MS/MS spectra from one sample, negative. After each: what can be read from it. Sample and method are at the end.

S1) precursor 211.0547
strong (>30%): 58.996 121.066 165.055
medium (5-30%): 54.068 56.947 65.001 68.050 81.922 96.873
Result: C9H11N2O2S-; most likely C9H12N2O2S as [M-H]-. No structure assigned. Likely class: Carboxylic acids and derivatives. This scan alone may not settle the call. Retention 8.2 min. Collision energy 35.
Assigned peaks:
m/z 121.066 C8H9O-
m/z 68.050 C4H6N-
m/z 58.996 C2H3S-

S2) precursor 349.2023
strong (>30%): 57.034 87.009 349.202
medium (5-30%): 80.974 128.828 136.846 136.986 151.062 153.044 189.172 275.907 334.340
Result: Tentative composition C20H29O5-. Retention 8.9 min. Collision energy 35.

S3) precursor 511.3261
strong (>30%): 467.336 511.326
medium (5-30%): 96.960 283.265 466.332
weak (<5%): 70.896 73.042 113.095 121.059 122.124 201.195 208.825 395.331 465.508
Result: Ion formula C31H44NO5-; adduct and structure open. The selected precursor is its M+1 isotope peak. Retention 9.2 min. Collision energy 35.

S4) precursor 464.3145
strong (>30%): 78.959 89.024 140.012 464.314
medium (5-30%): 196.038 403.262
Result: Probably LPE O-18:1, C23H48NO6P, as [M-H]-. Retention 9.6 min. Collision energy 35.
Assigned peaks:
m/z 464.314 precursor
m/z 403.262 C21H40O5P-
m/z 196.038 C5H11NO5P-
m/z 140.012 C2H7NO4P-
m/z 89.024 C3H5O3-
m/z 78.959 O3P-

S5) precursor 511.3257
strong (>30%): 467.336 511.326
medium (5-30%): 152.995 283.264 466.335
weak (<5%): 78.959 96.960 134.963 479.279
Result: Ion formula C31H44NO5-; adduct and structure open. The selected precursor is its M+1 isotope peak. Retention 10.1 min. Collision energy 35.

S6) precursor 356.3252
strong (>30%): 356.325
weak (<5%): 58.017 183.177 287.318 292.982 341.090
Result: Ion formula C22H43O3-; adduct and structure open. The selected precursor is its M+1 isotope peak. Retention 10.6 min. Collision energy 35.

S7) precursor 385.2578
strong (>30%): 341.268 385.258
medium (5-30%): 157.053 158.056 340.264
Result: Tentative composition C24H34NO3-. The selected precursor is its M+1 isotope peak. Retention 11.3 min. Collision energy 35.

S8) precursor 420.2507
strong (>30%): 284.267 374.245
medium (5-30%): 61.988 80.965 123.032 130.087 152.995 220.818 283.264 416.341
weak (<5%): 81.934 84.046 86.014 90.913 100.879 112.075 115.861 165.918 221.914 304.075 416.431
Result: Neutral losses: CH2O2 to 374.245. Retention 11.4 min. Collision energy 35.

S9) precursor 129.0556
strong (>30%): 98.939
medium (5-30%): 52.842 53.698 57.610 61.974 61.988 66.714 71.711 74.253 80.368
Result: Tentative composition C6H9O3-. This scan alone may not settle the call. Some main peaks are unassigned, so the spectrum may be mixed. The spectrum may be mixed. Retention 12.7 min. Collision energy 35.

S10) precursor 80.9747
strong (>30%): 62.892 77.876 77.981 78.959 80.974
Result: Reads as inorganic or metal-containing ion. Retention 12.7 min. Collision energy 35.

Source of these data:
Organism: Homo sapiens
Acquired on: Thermo Fusion Tribrid Orbitrap
Study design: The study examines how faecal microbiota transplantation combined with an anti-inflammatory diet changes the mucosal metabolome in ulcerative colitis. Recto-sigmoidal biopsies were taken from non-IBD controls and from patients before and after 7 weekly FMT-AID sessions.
Sample metadata: treatment: after FMT-AID; clinical group: ulcerative colitis; material: colon biopsy; chromatography: Reversed phase; ACQUITY UPLC CSH C18 (100 x 1 mm, 1.7 um); sample source: Biopsy
Project: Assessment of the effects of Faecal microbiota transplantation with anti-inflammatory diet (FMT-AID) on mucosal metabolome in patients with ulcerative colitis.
